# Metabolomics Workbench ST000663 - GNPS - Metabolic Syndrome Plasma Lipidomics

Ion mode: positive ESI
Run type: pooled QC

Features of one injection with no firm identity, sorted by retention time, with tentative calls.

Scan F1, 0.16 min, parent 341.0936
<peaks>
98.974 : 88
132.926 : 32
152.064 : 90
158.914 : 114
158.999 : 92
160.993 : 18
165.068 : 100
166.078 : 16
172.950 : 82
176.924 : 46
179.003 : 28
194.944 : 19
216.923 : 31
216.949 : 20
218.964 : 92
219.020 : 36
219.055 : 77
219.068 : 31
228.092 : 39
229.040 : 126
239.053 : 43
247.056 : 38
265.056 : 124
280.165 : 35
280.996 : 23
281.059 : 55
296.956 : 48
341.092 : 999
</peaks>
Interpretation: Ion C19H18O4P+, likely [M+H]+ of C19H17O4P; structure open.

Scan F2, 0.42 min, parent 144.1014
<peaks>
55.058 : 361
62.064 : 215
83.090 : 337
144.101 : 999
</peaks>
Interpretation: Ion formula probably C7H14NO2+.

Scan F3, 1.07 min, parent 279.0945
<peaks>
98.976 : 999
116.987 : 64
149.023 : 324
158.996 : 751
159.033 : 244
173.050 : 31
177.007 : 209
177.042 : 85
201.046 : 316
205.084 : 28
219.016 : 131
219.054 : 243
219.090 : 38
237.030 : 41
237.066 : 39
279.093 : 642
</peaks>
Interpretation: Ion formula C18H16OP+; adduct and structure open. Much of the strong signal is not assigned to this ion.

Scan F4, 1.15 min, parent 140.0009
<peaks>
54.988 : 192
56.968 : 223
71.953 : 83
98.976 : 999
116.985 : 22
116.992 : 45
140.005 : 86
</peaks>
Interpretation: Reads as inorganic or metal-containing ion. Confidence 0.80.

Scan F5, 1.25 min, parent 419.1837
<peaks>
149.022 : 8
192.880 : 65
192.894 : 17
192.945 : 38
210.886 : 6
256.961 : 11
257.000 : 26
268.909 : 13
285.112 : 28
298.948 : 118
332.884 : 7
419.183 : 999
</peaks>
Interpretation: Ion formula probably C24H28NaO5+. Another ion of the same compound would help confirm this.

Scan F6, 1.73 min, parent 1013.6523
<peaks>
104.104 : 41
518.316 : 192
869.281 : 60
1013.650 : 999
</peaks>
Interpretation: Ion formula C48H100N2NaO14P2+; adduct and structure open. Another ion of the same compound would help confirm this.

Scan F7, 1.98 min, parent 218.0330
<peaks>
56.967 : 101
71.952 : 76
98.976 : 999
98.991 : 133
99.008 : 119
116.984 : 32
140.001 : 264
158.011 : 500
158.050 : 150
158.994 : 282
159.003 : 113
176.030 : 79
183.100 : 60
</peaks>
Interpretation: Reads as calcium adduct ion (CaC6H12NO5+). Confidence 0.62.

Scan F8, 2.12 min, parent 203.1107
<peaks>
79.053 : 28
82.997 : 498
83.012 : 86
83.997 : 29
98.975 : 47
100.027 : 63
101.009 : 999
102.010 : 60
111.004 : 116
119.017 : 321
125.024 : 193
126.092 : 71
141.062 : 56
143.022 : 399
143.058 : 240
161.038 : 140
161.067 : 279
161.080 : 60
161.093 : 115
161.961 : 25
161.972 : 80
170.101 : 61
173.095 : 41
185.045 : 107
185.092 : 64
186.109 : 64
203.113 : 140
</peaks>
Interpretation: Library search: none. No confident formula. Small ions: 126.092 C7H12NO+.

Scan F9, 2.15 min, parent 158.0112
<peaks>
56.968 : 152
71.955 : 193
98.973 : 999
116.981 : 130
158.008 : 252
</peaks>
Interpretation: Reads as inorganic or metal-containing ion. Confidence 0.80.

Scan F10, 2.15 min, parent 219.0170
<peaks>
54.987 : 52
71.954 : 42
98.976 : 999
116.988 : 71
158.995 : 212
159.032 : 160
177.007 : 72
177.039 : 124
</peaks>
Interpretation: Reads as metal adduct ion. Confidence 0.66.

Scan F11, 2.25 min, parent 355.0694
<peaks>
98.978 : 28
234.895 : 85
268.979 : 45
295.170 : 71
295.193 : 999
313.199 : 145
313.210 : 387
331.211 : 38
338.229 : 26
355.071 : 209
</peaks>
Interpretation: Reads as siloxane background ion. This scan alone may not settle the call. Confidence 0.93.

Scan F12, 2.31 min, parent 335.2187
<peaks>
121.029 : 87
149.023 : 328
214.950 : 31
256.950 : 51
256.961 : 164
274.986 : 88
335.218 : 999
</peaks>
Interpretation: Ion formula C18H32NaO4+; adduct and structure open. Another ion of the same compound would help confirm this.

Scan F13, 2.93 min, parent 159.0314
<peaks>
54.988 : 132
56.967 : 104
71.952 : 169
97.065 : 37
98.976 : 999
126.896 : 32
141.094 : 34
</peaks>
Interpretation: Reads as inorganic or metal-containing ion. Confidence 0.80.

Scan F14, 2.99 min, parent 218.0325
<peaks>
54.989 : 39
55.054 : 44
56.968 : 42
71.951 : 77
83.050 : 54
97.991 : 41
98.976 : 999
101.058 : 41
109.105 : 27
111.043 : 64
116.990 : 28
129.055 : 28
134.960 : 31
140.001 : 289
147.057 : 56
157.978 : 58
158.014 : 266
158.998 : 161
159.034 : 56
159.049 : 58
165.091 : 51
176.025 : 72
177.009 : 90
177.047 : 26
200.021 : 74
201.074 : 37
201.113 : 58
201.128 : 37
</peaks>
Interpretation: Reads as calcium adduct ion (CaC6H12NO5+). Confidence 0.62.

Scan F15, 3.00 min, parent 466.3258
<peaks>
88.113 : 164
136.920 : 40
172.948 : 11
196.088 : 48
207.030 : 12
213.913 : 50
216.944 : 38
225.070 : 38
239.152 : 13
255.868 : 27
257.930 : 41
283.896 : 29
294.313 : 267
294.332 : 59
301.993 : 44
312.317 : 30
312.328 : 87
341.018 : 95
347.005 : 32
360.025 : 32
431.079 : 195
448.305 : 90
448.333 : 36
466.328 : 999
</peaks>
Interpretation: Ion formula C23H49NO6P+; adduct and structure open. This scan alone may not settle the call.
